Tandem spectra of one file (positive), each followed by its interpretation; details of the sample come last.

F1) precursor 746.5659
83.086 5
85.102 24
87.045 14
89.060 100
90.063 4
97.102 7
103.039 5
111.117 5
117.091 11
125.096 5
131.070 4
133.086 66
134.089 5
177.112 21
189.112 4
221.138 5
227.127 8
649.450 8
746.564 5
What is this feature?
Peaks explained: 133.086 C6H13O3+, 89.060 C4H9O2+. [M+NH4]+ of C37H76O13; a weak lead is CCCCCCCCCCCCCOCCOCCOCCOCCOCCOCCOCCOCCOCCOCCOCCOCCO or something close to it. Retention time: 5.5 min.
Candidates for C37H76O13 [M+NH4]+, with the chance of each: CCCCCCCCCCCCCOCCOCCOCCOCCOCCOCCOCCOCCOCCOCCOCCOCCO, p=37%; CC(C)CCCCCCCCCCOCCOCCOCCOCCOCCOCCOCCOCCOCCOCCOCCOCCO, p=4%; not listed, p=59%

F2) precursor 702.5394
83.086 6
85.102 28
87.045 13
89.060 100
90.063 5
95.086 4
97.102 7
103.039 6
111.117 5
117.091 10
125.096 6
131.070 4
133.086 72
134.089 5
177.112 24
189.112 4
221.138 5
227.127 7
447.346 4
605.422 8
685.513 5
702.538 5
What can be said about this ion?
Fragment formulas: 177.112 C8H17O4+, 133.086 C6H13O3+, 89.060 C4H9O2+, 85.102 C6H13+. C35H76NO12+; most likely C35H72O12 as [M+NH4]+. No structure assigned. Retention time: 5.5 min.
Candidates for C35H72O12 [M+NH4]+, with the chance of each: CCCCCCCCCCCCCOCCOCCOCCOCCOCCOCCOCCOCCOCCOCCOCCO, p=47%; CC(C)CCCCCCCCCCOCCOCCOCCOCCOCCOCCOCCOCCOCCOCCOCCO, p=4%; not listed, p=49%

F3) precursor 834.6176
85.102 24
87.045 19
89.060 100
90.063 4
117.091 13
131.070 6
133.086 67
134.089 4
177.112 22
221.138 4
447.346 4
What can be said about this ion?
Peaks explained: 177.112 C8H17O4+, 133.086 C6H13O3+, 117.091 C6H13O2+, 89.060 C4H9O2+, 87.045 C4H7O2+, 85.102 C6H13+. [M+NH4]+ of C41H84O15; a weak lead is CCCCCCCCCCCCCOCCOCCOCCOCCOCCOCCOCCOCCOCCOCCOCCOCCOCCOCCO or something close to it. Retention time: 5.5 min.
Candidates for C41H84O15 [M+NH4]+, with the chance of each: CCCCCCCCCCCCCOCCOCCOCCOCCOCCOCCOCCOCCOCCOCCOCCOCCOCCOCCO, p=37%; CC(C)CCCCCCCCCCOCCOCCOCCOCCOCCOCCOCCOCCOCCOCCOCCOCCOCCOCCO, p=5%; not listed, p=58%

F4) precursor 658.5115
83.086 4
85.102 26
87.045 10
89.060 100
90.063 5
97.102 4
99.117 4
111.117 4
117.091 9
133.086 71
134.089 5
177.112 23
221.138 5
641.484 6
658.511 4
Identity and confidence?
Assigned ions: 133.086 C6H13O3+, 89.060 C4H9O2+, 85.102 C6H13+. [M+NH4]+ of C33H68O11; a weak lead is C13-Alcohol-10-ethoxylate, CCCCCCCCCCCCCOCCOCCOCCOCCOCCOCCOCCOCCOCCOCCO or something close to it. Retention time: 5.5 min.
Candidates for C33H68O11 [M+NH4]+, with the chance of each: C13-Alcohol-10-ethoxylate, CCCCCCCCCCCCCOCCOCCOCCOCCOCCOCCOCCOCCOCCOCCO, p=41%; CC(C)CCCCCCCCCCOCCOCCOCCOCCOCCOCCOCCOCCOCCOCCO, p=5%; not listed, p=54%

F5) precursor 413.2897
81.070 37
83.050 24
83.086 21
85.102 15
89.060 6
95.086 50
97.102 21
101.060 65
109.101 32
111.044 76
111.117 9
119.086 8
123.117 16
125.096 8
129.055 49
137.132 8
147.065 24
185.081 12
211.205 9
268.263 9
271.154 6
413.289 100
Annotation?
Fragments: 111.044 C6H7O2+, 101.060 C5H9O2+. Tentative composition C23H41O6+. Retention time: 5.5 min.

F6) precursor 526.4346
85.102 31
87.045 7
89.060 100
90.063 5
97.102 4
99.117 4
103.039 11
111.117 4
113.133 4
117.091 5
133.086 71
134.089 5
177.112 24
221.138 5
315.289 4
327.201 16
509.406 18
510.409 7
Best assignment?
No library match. No formula scored well. By mass alone: 133.086 C6H13O3+, 103.039 C4H7O3+, 89.060 C4H9O2+, 87.045 C4H7O2+, 85.102 C6H13+. Retention time: 5.5 min.

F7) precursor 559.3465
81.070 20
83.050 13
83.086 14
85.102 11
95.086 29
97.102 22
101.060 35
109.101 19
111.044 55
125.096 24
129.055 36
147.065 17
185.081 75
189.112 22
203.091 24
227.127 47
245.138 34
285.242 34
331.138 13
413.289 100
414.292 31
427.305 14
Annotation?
Fragments: 413.289 C23H41O6+, 185.081 C9H13O4+. Tentative composition C29H51O10+. Retention time: 5.6 min.

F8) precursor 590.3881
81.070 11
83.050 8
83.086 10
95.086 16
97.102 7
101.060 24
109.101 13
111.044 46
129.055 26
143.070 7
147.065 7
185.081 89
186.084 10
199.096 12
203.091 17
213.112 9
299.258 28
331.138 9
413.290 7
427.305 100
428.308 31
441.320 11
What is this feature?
Peaks explained: 427.305 C24H43O6+, 185.081 C9H13O4+. Tentative composition C30H56NO10+. Retention time: 5.6 min.

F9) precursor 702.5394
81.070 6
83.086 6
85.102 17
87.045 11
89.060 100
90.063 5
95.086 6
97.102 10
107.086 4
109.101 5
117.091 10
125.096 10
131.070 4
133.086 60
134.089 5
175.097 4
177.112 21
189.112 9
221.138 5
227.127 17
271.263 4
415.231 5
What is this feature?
Fragment formulas: 177.112 C8H17O4+, 133.086 C6H13O3+, 89.060 C4H9O2+. C35H76NO12+; most likely C35H72O12 as [M+NH4]+. No structure assigned. Retention time: 5.7 min.
Candidates for C35H72O12 [M+NH4]+, with the chance of each: CCCCCCCCCCCCCOCCOCCOCCOCCOCCOCCOCCOCCOCCOCCOCCO, p=47%; CC(C)CCCCCCCCCCOCCOCCOCCOCCOCCOCCOCCOCCOCCOCCOCCO, p=4%; not listed, p=49%

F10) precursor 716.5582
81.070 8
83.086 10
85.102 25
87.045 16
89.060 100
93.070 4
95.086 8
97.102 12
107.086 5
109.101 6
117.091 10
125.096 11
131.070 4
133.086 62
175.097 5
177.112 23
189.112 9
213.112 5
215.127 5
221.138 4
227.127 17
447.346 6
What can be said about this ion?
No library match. No formula scored well. By mass alone: 133.086 C6H13O3+, 97.102 C7H13+, 89.060 C4H9O2+, 87.045 C4H7O2+, 85.102 C6H13+. Retention time: 5.7 min.

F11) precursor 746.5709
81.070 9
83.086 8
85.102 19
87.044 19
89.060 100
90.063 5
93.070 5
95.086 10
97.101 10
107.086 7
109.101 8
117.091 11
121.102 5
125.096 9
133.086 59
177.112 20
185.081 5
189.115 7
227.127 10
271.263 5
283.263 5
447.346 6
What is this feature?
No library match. No formula scored well. By mass alone: 133.086 C6H13O3+, 117.091 C6H13O2+, 89.060 C4H9O2+, 87.044 C4H7O2+, 85.102 C6H13+. Retention time: 5.7 min.

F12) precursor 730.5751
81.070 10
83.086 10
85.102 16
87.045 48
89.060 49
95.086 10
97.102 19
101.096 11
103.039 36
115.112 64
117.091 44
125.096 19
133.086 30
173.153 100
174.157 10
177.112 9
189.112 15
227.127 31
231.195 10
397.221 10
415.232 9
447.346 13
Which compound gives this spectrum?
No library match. No formula scored well. By mass alone: 117.091 C6H13O2+, 115.112 C7H15O+, 103.039 C4H7O3+, 89.060 C4H9O2+, 87.045 C4H7O2+. Retention time: 5.7 min.

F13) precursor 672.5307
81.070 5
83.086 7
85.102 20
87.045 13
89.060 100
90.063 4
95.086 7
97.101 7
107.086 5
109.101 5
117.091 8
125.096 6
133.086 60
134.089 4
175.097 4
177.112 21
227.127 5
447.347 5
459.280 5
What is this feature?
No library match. No formula scored well. By mass alone: 133.086 C6H13O3+, 117.091 C6H13O2+, 89.060 C4H9O2+, 87.045 C4H7O2+, 85.102 C6H13+. Retention time: 5.7 min.

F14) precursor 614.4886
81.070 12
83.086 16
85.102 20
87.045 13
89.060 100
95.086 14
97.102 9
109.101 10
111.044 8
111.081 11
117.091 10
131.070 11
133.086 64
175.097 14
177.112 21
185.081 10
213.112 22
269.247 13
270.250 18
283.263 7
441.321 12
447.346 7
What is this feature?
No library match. No formula scored well. By mass alone: 133.086 C6H13O3+, 95.086 C7H11+, 89.060 C4H9O2+, 85.102 C6H13+, 83.086 C6H11+. Retention time: 5.7 min.

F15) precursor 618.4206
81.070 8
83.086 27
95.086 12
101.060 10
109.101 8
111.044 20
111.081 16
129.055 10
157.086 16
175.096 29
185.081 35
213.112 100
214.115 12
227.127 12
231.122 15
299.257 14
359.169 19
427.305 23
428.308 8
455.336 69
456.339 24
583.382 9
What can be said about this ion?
C32H60NO10+; most likely C32H56O10 as [M+NH4]+. No structure assigned. A better scan would help confirm this. Retention time: 5.7 min.
Candidates for C32H56O10 [M+NH4]+, with the chance of each: CCCCCCCCCc1ccc(OCCOCCOCCOCCOCCOCCOCCOCCC(=O)O)cc1, p=27%; not listed, p=73%

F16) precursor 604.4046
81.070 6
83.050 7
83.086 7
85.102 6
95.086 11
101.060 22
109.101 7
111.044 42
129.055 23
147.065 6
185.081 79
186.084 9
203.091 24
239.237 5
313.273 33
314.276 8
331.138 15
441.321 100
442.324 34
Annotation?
Assigned ions: 441.321 C25H45O6+, 185.081 C9H13O4+. Tentative composition C31H58NO10+. Retention time: 5.7 min.

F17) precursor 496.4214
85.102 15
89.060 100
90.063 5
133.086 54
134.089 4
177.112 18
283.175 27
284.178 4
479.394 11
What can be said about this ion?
Fragment formulas: 479.394 C26H55O7+, 283.175 C12H27O7+, 85.102 C6H13+. C26H58NO7+; most likely C26H54O7 as [M+NH4]+. No structure assigned. Retention time: 5.7 min.
Candidates for C26H54O7 [M+NH4]+, with the chance of each: 3,6,9,12,15,18-Hexaoxadotriacontan-1-ol, CCCCCCCCCCCCCCOCCOCCOCCOCCOCCOCCO, p=30%; CCCCCCCCCCCCC(C)OCCOCCOCCOCCOCCOCCO (in silico), p=7%; not listed, p=63%

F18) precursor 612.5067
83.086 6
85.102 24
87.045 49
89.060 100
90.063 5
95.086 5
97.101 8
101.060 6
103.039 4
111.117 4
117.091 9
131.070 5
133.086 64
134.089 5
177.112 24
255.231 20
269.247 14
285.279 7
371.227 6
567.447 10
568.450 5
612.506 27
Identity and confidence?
Fragments: 255.231 C16H31O2+, 87.045 C4H7O2+, 85.102 C6H13+. [M+NH4]+ of C32H66O9; a weak lead is CCCCCCCCCCCCCCCCOCCOCCOCCOCCOCCOCCOCCOCCO or something close to it. Retention time: 5.8 min.
Candidates for C32H66O9 [M+NH4]+, with the chance of each: CCCCCCCCCCCCCCCCOCCOCCOCCOCCOCCOCCOCCOCCO, p=51%; not listed, p=49%

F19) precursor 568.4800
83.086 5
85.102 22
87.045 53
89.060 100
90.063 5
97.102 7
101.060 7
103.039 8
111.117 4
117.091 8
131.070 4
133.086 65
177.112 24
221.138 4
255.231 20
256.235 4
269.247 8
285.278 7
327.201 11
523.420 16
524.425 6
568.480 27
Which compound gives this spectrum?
C30H66NO8+; most likely C30H62O8 as [M+NH4]+. No structure assigned. A better scan would help confirm this. Retention time: 5.8 min.
Candidates for C30H62O8 [M+NH4]+, with the chance of each: CCCCCCCCCCCCCCCCOCCOCCOCCOCCOCCOCCOCCO, p=15%; CCCCCCCCCCCCOCCOCCOCCOCCOCCOCCOCCOCCCC, p=13%; not listed, p=72%

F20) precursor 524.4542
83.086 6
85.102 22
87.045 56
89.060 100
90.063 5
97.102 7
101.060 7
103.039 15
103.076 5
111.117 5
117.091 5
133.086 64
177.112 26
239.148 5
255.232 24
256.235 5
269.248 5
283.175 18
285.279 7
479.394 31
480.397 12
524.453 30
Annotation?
Assigned ions: 479.394 C26H55O7+, 87.045 C4H7O2+. C28H62NO7+; most likely C28H58O7 as [M+NH4]+. No structure assigned. Retention time: 5.8 min.
Candidates for C28H58O7 [M+NH4]+, with the chance of each: CCCCCCCCCCCCCCCCOCCOCCOCCOCCOCCOCCO, p=50%; not listed, p=50%

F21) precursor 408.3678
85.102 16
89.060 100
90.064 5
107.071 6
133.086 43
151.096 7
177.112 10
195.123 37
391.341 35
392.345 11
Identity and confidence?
[M+NH4]+ of C22H46O5; a weak lead is 2-[2-[2-(2-tetradecoxyethoxy)ethoxy]ethoxy]ethanol, CCCCCCCCCCCCCCOCCOCCOCCOCCO or something close to it. Retention time: 5.8 min.
Candidates for C22H46O5 [M+NH4]+, with the chance of each: 2-[2-[2-(2-tetradecoxyethoxy)ethoxy]ethoxy]ethanol, CCCCCCCCCCCCCCOCCOCCOCCOCCO, p=69%; not listed, p=31%

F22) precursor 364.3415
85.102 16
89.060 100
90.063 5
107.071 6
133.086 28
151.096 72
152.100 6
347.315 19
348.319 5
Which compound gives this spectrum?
Fragment formulas: 347.315 C20H43O4+, 151.096 C6H15O4+, 85.102 C6H13+. [M+NH4]+ of C20H42O4; a weak lead is 2-[2-(2-tetradecoxyethoxy)ethoxy]ethanol, CCCCCCCCCCCCCCOCCOCCOCCO or something close to it. Retention time: 5.8 min.
Candidates for C20H42O4 [M+NH4]+, with the chance of each: 2-[2-(2-tetradecoxyethoxy)ethoxy]ethanol, CCCCCCCCCCCCCCOCCOCCOCCO, p=61%; not listed, p=39%

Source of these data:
Listed for the study as a whole: Homo sapiens, environmental samples
Mass spectrometer: Orbitrap (Q-Exactive)
Study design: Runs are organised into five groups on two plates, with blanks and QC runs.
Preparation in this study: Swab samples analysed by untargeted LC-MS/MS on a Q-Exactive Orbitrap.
Material: swab
